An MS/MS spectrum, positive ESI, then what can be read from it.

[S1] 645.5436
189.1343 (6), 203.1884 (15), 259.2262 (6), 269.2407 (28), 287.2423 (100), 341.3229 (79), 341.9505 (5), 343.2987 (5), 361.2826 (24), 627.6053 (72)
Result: Tentative composition C41H73O5+. This scan alone may not settle the call. Eluted at 60.5 min.

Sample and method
Source: Mus musculus
Mass spectrometer: LTQ Orbitrap Velos
Sample: method: lipidomics LC-MS/MS positive mode, LTQ Orbitrap Velos; material: lung; time: 1 days; treatment: mock infection (PBS)
Study: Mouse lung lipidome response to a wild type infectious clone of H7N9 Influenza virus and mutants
Tags: omics, lipidomics, H7N9
